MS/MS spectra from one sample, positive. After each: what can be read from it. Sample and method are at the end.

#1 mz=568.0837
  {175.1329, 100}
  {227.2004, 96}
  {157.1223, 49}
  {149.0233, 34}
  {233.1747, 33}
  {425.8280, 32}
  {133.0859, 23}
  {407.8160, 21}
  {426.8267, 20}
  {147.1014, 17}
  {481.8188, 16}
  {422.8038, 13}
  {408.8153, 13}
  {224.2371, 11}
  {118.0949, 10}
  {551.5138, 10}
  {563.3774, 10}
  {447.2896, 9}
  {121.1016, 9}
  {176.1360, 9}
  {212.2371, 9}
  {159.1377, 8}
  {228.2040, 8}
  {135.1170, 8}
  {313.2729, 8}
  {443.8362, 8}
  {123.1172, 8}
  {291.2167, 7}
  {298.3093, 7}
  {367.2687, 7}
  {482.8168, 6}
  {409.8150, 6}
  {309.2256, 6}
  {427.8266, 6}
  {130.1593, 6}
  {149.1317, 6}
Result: Small ions: 135.1170 C10H15+, 130.1593 C8H20N+, 123.1172 C9H15+, 121.1016 C9H13+. Formula: undetermined. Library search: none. Retention 46.9 min.

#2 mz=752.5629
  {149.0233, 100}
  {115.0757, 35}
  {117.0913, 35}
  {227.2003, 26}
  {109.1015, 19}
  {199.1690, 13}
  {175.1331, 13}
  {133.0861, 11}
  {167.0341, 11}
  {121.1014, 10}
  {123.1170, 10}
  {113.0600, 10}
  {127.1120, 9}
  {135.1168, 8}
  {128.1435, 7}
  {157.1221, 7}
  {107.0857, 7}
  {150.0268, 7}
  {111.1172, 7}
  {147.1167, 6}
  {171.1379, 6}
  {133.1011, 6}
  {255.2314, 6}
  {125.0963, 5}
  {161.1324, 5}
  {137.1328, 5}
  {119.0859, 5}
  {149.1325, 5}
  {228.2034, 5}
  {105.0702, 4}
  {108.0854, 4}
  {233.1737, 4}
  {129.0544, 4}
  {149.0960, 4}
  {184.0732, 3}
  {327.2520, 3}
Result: Small ions: 137.1328 C10H17+, 135.1168 C10H15+, 128.1435 C8H18N+, 123.1170 C9H15+, 121.1014 C9H13+, 119.0859 C9H11+, 117.0913 C6H13O2+, 115.0757 C6H11O2+, 113.0600 C6H9O2+, 111.1172 C8H15+, 109.1015 C8H13+, 107.0857 C8H11+. Formula: undetermined. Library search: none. Retention 47.0 min.

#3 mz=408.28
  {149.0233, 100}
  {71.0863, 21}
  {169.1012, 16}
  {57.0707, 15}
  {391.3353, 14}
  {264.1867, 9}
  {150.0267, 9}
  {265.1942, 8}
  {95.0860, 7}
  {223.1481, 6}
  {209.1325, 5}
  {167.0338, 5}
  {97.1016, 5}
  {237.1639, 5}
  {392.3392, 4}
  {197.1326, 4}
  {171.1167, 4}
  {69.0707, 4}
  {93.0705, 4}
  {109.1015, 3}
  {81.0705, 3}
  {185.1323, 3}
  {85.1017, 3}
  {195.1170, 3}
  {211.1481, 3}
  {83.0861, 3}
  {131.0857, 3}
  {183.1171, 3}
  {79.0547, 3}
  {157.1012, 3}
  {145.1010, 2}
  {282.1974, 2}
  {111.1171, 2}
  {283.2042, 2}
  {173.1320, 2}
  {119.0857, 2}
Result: Small ions: 97.1016 C7H13+, 95.0860 C7H11+, 71.0863 C5H11+, 57.0707 C4H9+. Formula: undetermined. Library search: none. Retention 47.1 min.

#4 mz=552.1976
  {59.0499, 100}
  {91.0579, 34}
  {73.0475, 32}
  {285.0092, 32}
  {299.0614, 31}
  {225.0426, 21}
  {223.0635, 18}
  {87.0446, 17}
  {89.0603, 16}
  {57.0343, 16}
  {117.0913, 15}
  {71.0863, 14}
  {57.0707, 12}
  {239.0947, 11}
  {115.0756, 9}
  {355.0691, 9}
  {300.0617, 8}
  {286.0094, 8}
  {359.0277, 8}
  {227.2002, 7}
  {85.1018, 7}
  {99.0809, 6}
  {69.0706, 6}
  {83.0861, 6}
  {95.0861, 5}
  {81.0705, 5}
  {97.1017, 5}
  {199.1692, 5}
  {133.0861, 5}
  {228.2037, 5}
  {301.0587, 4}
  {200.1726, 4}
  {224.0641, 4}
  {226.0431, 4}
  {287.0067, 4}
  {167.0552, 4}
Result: Small ions: 117.0913 C6H13O2+, 115.0756 C6H11O2+, 99.0809 C6H11O+, 97.1017 C7H13+, 95.0861 C7H11+, 89.0603 C4H9O2+, 87.0446 C4H7O2+, 85.1018 C6H13+, 83.0861 C6H11+, 81.0705 C6H9+, 71.0863 C5H11+, 69.0706 C5H9+, 59.0499 C3H7O+, 57.0707 C4H9+, 57.0343 C3H5O+. Formula: undetermined. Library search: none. Retention 47.2 min.

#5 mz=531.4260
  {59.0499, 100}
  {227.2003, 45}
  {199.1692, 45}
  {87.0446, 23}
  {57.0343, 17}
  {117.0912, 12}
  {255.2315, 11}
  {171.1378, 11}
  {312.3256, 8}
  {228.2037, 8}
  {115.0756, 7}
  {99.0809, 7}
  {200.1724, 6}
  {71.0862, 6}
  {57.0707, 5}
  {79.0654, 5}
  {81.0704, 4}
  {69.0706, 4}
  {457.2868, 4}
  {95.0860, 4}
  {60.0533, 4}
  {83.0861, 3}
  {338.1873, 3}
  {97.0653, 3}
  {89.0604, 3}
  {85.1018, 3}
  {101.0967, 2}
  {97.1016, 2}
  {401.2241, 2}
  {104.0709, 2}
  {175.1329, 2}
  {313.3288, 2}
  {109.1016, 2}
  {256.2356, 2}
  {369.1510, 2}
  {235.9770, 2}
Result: Small ions: 117.0912 C6H13O2+, 115.0756 C6H11O2+, 99.0809 C6H11O+, 87.0446 C4H7O2+, 71.0862 C5H11+, 59.0499 C3H7O+, 57.0707 C4H9+, 57.0343 C3H5O+. Formula: undetermined. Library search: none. Retention 47.2 min.

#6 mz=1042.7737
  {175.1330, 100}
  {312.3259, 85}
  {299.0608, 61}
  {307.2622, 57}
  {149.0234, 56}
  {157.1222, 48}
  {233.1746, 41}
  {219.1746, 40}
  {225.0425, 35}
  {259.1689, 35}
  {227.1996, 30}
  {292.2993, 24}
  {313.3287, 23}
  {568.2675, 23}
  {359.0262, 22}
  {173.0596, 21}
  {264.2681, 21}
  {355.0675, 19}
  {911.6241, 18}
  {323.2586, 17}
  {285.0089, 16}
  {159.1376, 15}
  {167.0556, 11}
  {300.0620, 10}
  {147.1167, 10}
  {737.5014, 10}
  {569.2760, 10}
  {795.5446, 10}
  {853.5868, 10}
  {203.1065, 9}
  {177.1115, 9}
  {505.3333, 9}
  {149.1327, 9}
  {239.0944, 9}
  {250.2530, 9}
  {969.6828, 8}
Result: Small ions: 149.1327 C11H17+. Formula: undetermined. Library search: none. Retention 47.2 min.

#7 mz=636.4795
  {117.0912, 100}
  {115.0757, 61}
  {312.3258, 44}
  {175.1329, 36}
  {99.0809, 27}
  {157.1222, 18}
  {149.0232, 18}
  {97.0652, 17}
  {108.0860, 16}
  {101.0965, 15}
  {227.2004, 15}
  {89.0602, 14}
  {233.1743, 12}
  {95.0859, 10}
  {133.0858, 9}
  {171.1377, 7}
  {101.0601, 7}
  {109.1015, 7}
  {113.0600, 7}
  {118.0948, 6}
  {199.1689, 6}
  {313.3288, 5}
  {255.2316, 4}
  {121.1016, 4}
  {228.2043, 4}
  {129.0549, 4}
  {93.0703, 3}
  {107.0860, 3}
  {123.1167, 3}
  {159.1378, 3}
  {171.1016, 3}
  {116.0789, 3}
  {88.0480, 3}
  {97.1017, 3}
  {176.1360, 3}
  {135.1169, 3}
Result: Small ions: 117.0912 C6H13O2+, 115.0757 C6H11O2+, 113.0600 C6H9O2+, 109.1015 C8H13+, 101.0965 C6H13O+, 101.0601 C5H9O2+, 99.0809 C6H11O+, 97.0652 C6H9O+, 95.0859 C7H11+, 89.0602 C4H9O2+. Formula: undetermined. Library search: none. Retention 47.2 min.

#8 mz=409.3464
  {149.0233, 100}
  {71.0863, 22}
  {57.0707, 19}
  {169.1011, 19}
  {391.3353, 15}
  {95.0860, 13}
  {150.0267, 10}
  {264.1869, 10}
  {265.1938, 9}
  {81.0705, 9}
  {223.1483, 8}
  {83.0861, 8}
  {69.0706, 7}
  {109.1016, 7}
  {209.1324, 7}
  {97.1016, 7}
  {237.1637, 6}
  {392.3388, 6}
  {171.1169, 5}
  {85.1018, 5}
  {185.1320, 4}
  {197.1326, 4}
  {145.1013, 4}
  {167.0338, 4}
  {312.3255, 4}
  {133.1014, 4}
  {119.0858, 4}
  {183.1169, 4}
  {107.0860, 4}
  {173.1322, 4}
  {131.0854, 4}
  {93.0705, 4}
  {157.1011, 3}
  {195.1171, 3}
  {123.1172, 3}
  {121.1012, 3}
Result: Small ions: 171.1169 C13H15+, 109.1016 C8H13+, 97.1016 C7H13+, 95.0860 C7H11+, 83.0861 C6H11+, 81.0705 C6H9+, 71.0863 C5H11+, 69.0706 C5H9+, 57.0707 C4H9+. Formula: undetermined. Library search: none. Retention 47.3 min.

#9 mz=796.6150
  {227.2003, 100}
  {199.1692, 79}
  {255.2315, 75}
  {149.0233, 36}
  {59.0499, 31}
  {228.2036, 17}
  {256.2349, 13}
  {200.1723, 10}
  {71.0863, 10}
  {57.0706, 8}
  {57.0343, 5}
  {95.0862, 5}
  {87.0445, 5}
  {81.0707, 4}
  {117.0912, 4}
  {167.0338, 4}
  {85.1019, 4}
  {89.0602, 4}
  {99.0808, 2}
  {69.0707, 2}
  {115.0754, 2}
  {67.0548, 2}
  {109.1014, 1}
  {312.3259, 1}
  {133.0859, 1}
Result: Small ions: 95.0862 C7H11+, 71.0863 C5H11+, 59.0499 C3H7O+, 57.0706 C4H9+, 57.0343 C3H5O+. Formula: undetermined. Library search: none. Retention 47.3 min.

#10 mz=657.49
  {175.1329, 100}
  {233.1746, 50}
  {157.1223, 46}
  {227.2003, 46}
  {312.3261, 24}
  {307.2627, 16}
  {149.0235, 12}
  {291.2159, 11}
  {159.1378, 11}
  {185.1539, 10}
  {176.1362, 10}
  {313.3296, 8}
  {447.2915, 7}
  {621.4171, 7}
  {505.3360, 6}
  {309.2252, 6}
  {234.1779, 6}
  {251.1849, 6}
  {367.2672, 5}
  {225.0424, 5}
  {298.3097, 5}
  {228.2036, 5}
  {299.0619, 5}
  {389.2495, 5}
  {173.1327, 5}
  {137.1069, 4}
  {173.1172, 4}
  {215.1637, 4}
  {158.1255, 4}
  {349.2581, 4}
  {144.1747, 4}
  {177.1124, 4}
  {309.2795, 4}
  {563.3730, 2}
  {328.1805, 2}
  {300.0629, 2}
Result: Formula: undetermined. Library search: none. Retention 47.3 min.

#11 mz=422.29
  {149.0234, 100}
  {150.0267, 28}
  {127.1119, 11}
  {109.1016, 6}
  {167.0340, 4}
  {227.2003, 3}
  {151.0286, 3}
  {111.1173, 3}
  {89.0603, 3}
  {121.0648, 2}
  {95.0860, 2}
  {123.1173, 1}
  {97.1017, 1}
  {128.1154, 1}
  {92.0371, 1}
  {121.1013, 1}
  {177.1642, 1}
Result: Small ions: 109.1016 C8H13+. Formula: undetermined. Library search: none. Retention 47.4 min.

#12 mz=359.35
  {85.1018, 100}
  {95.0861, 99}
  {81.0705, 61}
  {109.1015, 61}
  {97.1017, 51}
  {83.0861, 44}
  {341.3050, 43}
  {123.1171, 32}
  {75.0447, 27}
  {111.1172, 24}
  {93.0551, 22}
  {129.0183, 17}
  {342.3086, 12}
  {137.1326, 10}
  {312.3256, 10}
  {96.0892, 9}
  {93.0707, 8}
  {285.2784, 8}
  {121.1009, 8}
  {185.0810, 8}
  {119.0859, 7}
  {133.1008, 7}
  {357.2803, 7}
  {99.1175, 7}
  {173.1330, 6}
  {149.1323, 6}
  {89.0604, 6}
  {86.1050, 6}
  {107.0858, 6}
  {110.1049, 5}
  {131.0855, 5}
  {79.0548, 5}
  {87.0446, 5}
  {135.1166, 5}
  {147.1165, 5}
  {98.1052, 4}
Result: Small ions: 137.1326 C10H17+, 123.1171 C9H15+, 119.0859 C9H11+, 111.1172 C8H15+, 109.1015 C8H13+, 107.0858 C8H11+, 99.1175 C7H15+, 97.1017 C7H13+, 95.0861 C7H11+, 93.0707 C7H9+, 93.0551 C3H9O3+, 89.0604 C4H9O2+, 85.1018 C6H13+, 83.0861 C6H11+, 81.0705 C6H9+, 75.0447 C3H7O2+. Formula: undetermined. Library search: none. Retention 47.4 min.

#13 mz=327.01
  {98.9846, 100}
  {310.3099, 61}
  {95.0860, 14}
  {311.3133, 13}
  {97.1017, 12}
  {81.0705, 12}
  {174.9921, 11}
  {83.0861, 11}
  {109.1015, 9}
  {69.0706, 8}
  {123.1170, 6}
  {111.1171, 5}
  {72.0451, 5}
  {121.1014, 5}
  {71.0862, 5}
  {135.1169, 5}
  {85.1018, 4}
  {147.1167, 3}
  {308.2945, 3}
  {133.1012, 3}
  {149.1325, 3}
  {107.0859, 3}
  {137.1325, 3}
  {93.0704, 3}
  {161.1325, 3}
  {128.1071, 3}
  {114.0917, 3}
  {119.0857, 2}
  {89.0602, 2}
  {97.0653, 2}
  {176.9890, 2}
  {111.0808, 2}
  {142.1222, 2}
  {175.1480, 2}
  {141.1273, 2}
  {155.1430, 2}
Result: Small ions: 123.1170 C9H15+, 111.1171 C8H15+, 109.1015 C8H13+, 97.1017 C7H13+, 95.0860 C7H11+, 83.0861 C6H11+, 81.0705 C6H9+, 69.0706 C5H9+. Formula: undetermined. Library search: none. Retention 47.5 min.

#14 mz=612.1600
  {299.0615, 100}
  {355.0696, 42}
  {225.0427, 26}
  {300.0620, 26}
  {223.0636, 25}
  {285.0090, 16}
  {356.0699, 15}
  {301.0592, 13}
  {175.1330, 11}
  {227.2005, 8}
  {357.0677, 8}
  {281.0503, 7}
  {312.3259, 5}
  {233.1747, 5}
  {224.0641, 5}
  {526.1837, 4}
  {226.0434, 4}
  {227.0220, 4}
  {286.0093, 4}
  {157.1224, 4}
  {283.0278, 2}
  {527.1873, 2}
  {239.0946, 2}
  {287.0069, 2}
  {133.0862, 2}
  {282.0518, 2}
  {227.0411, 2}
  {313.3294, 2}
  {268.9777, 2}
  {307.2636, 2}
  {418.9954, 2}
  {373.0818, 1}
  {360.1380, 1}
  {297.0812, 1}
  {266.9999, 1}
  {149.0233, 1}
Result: Reads as siloxane background ion. Retention 47.5 min.

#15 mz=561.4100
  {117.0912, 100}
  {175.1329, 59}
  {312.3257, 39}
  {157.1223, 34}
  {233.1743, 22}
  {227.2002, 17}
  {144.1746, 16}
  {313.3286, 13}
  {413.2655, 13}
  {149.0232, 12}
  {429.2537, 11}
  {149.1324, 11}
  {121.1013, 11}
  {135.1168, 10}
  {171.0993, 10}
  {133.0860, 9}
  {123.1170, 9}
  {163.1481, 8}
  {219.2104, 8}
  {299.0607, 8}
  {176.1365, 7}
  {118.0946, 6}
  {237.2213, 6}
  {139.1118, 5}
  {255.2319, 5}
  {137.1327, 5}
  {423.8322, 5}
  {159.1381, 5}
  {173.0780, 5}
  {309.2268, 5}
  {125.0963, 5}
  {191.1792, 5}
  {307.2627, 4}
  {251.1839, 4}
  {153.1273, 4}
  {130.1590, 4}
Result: Small ions: 163.1481 C12H19+, 149.1324 C11H17+, 135.1168 C10H15+, 123.1170 C9H15+, 121.1013 C9H13+. Formula: undetermined. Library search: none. Retention 47.5 min.

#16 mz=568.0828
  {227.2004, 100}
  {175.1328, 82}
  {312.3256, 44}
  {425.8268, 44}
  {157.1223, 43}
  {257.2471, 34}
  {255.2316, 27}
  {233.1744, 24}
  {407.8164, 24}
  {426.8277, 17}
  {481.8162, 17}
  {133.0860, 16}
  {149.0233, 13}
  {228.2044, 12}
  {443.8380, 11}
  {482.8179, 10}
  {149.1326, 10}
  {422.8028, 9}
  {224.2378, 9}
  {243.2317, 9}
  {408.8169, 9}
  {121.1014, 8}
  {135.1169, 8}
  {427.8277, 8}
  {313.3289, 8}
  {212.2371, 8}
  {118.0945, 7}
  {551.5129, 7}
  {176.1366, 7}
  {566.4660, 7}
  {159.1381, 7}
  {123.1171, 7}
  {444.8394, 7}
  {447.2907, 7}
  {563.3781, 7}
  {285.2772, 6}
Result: Small ions: 149.1326 C11H17+, 135.1169 C10H15+, 123.1171 C9H15+, 121.1014 C9H13+. Formula: undetermined. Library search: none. Retention 47.5 min.

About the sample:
Sample origin: Theonella swinhoei
Acquired on: Q Exactive
Preparation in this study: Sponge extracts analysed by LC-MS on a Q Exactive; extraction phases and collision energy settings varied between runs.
Project: Theonella swinhoei (white chemotype)
Accession: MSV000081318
